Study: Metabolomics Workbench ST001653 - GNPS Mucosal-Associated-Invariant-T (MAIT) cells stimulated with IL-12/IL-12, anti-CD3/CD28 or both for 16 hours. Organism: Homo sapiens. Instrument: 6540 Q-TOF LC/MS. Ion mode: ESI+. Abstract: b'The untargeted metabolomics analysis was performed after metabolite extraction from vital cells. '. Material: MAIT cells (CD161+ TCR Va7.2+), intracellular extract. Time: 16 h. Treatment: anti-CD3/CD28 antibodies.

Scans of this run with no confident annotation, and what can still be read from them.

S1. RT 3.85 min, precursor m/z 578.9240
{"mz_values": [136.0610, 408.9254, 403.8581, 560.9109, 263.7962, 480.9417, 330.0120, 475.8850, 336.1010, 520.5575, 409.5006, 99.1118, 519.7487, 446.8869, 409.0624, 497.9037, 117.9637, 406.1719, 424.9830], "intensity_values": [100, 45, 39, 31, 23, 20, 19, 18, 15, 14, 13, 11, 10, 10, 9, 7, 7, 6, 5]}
Reads as inorganic or metal-containing ion.

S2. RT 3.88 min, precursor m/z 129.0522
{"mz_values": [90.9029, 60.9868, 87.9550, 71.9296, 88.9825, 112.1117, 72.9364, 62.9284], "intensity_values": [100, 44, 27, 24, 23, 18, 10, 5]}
Reads as inorganic or metal-containing ion. This scan alone may not settle the call.

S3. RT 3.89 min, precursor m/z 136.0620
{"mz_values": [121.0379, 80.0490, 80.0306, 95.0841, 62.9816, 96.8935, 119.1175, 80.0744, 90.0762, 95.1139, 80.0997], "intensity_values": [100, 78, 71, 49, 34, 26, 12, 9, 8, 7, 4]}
Ion formula C5H6N5+; adduct and structure open. Some main peaks are unassigned, so the spectrum may be mixed.

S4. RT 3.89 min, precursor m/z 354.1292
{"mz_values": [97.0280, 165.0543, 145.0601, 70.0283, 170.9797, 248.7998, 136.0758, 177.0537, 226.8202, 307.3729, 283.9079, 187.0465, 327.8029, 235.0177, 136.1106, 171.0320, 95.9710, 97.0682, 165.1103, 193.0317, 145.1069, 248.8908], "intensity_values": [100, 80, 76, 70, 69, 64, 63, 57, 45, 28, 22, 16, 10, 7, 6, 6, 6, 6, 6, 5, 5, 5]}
Formula candidates: C15H20N3O7+ (65% of fragment height). By mass alone: 145.0601 C5H9N2O3+, 136.0758 C8H10NO+, 70.0283 C3H4NO+.

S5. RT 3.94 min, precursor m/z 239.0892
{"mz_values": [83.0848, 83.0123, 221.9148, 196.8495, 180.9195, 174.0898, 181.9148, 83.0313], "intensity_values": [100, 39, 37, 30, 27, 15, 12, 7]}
By mass alone: 83.0848 C6H11+, 83.0123 C4H3O2+.

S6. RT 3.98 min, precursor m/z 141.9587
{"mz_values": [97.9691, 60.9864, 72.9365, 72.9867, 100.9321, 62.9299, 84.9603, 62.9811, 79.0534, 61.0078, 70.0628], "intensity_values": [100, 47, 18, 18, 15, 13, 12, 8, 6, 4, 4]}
Reads as inorganic or metal-containing ion.

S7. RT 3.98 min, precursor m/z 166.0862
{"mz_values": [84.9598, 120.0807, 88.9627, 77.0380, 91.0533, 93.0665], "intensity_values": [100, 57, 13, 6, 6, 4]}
Ion formula C9H12NO2+; adduct and structure open. This scan alone may not settle the call. Some main peaks are unassigned, so the spectrum may be mixed.

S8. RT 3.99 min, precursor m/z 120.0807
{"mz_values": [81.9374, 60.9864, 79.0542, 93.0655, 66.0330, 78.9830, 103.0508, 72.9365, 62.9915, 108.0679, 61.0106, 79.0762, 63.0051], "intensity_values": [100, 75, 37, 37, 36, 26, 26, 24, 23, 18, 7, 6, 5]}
Ion formula probably C8H10N+. Some main peaks are unassigned, so the spectrum may be mixed.

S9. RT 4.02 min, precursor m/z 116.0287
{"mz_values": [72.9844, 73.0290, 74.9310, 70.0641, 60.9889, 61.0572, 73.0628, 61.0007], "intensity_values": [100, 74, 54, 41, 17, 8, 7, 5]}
No annotation.

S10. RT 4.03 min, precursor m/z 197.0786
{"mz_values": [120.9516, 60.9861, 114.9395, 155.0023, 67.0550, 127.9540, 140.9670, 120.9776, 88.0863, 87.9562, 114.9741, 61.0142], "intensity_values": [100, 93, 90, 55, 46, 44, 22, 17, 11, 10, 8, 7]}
By mass alone: 88.0863 C3H10N3+, 67.0550 C5H7+.

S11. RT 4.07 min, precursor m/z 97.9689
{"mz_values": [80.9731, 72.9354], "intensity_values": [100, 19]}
Reads as inorganic or metal-containing ion. This scan alone may not settle the call.

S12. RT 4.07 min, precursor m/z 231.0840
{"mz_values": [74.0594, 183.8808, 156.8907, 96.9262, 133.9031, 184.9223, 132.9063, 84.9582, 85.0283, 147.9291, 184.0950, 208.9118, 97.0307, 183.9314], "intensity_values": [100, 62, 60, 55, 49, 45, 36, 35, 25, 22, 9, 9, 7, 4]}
By mass alone: 74.0594 C3H8NO+.

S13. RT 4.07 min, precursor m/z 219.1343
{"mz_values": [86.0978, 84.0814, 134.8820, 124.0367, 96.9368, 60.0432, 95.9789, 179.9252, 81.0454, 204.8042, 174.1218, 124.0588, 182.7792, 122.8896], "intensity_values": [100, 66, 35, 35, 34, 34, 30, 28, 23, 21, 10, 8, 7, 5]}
Ion formula C9H19N2O4+; adduct and structure open. This scan alone may not settle the call.

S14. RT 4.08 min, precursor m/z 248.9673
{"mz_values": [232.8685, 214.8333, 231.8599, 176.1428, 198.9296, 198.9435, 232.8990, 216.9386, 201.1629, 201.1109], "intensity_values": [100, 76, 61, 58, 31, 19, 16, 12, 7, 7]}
Reads as inorganic or metal-containing ion.

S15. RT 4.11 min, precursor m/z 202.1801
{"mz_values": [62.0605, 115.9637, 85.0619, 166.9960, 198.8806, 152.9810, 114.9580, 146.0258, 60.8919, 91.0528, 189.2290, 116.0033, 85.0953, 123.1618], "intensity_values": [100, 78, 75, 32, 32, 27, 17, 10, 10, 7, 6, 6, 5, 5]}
Ion C11H24NO2+, likely [M+H]+ of C11H23NO2; structure open. Some main peaks are unassigned, so the spectrum may be mixed.

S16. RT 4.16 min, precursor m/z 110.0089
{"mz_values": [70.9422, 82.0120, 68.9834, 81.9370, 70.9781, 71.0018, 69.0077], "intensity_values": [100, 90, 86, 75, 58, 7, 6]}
Reads as inorganic or metal-containing ion.

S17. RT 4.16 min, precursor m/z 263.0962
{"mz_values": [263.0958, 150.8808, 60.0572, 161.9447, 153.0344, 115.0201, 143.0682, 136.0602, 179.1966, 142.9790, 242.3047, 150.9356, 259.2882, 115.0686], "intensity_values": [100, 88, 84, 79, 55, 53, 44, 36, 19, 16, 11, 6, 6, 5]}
Ion formula probably C12H15N4OS+. This scan alone may not settle the call.

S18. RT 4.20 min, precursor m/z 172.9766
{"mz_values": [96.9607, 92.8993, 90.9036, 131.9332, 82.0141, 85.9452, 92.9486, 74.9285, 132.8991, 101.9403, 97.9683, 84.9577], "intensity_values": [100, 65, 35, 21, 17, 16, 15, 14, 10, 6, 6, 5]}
Reads as inorganic or metal-containing ion.

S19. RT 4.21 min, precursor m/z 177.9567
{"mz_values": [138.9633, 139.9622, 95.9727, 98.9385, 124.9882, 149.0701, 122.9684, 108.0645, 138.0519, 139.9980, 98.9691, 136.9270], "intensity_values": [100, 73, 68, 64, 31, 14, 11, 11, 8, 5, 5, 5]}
Reads as inorganic or metal-containing ion.

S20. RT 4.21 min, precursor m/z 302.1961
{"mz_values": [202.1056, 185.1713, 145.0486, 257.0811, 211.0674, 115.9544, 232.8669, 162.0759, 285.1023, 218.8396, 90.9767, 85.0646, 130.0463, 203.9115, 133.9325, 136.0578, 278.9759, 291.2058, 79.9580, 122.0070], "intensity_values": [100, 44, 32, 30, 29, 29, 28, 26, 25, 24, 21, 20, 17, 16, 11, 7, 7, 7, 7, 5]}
Ion formula probably C15H28NO5+. This scan alone may not settle the call. Some main peaks are unassigned, so the spectrum may be mixed.

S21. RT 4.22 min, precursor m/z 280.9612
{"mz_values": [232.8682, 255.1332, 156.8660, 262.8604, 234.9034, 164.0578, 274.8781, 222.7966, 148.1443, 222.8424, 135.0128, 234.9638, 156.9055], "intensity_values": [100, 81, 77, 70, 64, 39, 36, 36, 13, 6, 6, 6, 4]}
Reads as inorganic or metal-containing ion.

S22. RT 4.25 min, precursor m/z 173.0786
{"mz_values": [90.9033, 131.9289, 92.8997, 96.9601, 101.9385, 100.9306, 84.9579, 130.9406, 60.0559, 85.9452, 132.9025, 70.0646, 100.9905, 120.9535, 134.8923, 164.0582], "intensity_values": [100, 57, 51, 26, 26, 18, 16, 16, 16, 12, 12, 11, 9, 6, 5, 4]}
Reads as inorganic or metal-containing ion.
